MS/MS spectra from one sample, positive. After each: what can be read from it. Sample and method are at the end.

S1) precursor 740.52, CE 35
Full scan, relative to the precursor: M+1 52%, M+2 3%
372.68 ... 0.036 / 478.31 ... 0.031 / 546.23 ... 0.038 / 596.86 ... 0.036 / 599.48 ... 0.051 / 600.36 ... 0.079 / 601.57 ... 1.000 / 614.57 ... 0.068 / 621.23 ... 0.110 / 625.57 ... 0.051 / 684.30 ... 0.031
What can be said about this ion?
A weak lead: PE 34:1, C39H76NO8P, [M+Na]+. This ion alone may not settle the call. Estimated probability 0.65. It comes off at 69.7 min.

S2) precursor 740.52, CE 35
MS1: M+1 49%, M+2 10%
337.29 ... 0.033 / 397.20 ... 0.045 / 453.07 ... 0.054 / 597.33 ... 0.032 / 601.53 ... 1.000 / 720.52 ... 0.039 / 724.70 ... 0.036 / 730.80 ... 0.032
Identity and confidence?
Best ion formula, uncertain: C39H76NNaO8P+. This ion alone may not settle the call. It comes off at 69.7 min.

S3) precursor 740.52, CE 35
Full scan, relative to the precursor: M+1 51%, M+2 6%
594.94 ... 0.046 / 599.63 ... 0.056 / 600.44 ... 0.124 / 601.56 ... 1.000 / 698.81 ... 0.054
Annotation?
A weak lead: PE 34:1, C39H76NO8P, [M+Na]+. This ion alone may not settle the call. Estimated probability 0.66. It comes off at 69.8 min.

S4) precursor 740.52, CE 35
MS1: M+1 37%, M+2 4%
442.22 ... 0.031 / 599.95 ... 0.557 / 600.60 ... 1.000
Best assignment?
Best ion formula, uncertain: C39H76NNaO8P+. This ion alone may not settle the call. It comes off at 69.8 min.

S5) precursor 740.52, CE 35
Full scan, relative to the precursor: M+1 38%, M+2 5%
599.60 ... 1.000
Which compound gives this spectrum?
Best ion formula, uncertain: C39H76NNaO8P+. This ion alone may not settle the call. It comes off at 69.8 min.

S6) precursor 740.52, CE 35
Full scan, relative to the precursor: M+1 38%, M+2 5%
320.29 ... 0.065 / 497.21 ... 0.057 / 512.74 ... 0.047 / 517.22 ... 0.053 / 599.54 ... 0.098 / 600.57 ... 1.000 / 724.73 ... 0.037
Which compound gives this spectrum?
A weak lead: PE 34:1, C39H76NO8P, [M+Na]+. This ion alone may not settle the call. Estimated probability 0.64. It comes off at 69.8 min.

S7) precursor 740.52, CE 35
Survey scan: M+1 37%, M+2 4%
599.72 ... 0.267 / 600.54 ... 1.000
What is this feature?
A weak lead: PE 34:1, C39H76NO8P, [M+Na]+. This ion alone may not settle the call. Estimated probability 0.64. It comes off at 69.9 min.

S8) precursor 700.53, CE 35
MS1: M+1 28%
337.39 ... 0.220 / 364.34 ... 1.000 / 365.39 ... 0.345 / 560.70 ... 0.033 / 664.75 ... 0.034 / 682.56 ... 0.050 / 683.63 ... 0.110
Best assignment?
Best ion formula, uncertain: C39H75NO7P+. This ion alone may not settle the call. Estimated probability 0.74. It comes off at 69.9 min.

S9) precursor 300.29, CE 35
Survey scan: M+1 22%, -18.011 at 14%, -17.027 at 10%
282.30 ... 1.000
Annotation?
Composition C18H38NO2+; not identified further. A better scan would help confirm this. It comes off at 70.2 min.

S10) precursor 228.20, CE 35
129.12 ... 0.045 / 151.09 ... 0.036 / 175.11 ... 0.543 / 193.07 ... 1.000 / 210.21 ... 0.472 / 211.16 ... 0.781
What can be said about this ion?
Best ion formula, uncertain: C13H26NO2+. A better scan would help confirm this. It comes off at 70.3 min.

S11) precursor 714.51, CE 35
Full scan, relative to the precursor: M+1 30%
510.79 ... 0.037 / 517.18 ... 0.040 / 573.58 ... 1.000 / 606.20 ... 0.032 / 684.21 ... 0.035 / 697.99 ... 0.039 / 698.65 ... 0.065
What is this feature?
Best ion formula, uncertain: C37H74NNaO8P+. This ion alone may not settle the call. It comes off at 70.3 min.

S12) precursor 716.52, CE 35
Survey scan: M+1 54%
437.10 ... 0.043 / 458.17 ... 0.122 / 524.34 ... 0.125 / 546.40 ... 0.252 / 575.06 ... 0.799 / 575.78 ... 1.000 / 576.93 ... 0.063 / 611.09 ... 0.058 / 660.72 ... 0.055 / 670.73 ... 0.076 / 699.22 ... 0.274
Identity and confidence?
Best ion formula, uncertain: C39H75NO8P+. A better scan would help confirm this. It comes off at 70.4 min.

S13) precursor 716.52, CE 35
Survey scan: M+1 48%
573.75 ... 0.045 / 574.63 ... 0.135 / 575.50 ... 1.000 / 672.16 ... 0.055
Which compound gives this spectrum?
Best ion formula, uncertain: C39H75NO8P+. Estimated probability 0.79. It comes off at 70.4 min.

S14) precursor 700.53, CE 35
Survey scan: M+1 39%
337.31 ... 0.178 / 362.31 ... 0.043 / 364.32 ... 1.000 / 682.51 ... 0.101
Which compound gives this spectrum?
Best ion formula, uncertain: C39H75NO7P+. This ion alone may not settle the call. Estimated probability 0.63. It comes off at 70.5 min.

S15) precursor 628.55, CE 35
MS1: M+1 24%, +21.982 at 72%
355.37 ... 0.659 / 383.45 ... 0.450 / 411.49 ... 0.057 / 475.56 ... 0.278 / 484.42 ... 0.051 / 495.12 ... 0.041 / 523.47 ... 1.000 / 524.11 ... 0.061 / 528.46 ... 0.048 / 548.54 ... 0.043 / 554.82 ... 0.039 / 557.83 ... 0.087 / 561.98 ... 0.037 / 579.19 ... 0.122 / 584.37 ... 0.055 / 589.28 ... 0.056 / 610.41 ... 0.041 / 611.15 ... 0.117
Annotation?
Best ion formula, uncertain: C37H74NO6+. It comes off at 70.5 min.

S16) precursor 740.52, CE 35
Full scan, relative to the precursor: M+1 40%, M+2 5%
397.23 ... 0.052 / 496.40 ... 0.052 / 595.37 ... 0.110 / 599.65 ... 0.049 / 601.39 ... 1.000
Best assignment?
A weak lead: PE 34:1, C39H76NO8P, [M+Na]+. This ion alone may not settle the call. Estimated probability 0.63. It comes off at 70.6 min.

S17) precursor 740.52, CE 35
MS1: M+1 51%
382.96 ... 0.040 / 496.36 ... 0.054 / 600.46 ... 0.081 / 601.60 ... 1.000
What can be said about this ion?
Best ion formula, uncertain: C39H76NNaO8P+. This ion alone may not settle the call. It comes off at 70.6 min.

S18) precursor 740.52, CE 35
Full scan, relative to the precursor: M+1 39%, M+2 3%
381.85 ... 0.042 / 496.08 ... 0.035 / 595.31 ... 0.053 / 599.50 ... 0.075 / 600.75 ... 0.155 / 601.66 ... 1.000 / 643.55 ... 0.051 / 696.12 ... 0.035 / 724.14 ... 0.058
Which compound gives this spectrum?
Best ion formula, uncertain: C39H76NNaO8P+. This ion alone may not settle the call. It comes off at 70.6 min.

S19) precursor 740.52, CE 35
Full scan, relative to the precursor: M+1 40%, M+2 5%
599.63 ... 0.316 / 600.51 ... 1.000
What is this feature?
Best ion formula, uncertain: C41H75NO8P+. Estimated probability 0.55. It comes off at 70.7 min.

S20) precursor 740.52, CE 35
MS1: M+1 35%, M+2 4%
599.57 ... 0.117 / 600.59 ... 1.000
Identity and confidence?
Best ion formula, uncertain: C39H76NNaO8P+. This ion alone may not settle the call. It comes off at 70.7 min.

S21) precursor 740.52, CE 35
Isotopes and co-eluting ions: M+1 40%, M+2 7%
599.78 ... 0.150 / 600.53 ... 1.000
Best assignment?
A weak lead: PE 34:1, C39H76NO8P, [M+Na]+. This ion alone may not settle the call. Estimated probability 0.67. It comes off at 70.7 min.

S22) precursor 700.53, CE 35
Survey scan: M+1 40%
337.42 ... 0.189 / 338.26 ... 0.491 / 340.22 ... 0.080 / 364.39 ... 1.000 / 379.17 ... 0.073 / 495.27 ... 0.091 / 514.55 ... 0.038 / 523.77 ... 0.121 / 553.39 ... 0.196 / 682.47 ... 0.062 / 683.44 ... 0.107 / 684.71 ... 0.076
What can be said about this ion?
Best ion formula, uncertain: C39H75NO7P+. This ion alone may not settle the call. It comes off at 70.8 min.

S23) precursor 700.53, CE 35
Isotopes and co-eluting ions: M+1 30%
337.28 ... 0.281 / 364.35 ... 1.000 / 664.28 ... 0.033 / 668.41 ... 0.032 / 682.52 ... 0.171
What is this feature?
Best ion formula, uncertain: C39H75NO7P+. This ion alone may not settle the call. Estimated probability 0.63. It comes off at 70.8 min.

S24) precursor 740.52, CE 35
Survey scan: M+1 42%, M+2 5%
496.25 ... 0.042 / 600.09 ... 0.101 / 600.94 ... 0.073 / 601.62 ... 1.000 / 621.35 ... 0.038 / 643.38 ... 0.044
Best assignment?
Best ion formula, uncertain: C39H76NNaO8P+. This ion alone may not settle the call. It comes off at 71.1 min.

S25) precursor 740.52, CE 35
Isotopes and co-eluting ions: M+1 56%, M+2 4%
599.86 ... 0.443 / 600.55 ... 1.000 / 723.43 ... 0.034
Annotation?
A weak lead: PE 34:1, C39H76NO8P, [M+Na]+. This ion alone may not settle the call. Estimated probability 0.63. It comes off at 71.1 min.

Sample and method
Listed for the study as a whole: food metagenome, blank sample
Acquired on: LTQ-FT (Thermo Fisher Scientific)
Run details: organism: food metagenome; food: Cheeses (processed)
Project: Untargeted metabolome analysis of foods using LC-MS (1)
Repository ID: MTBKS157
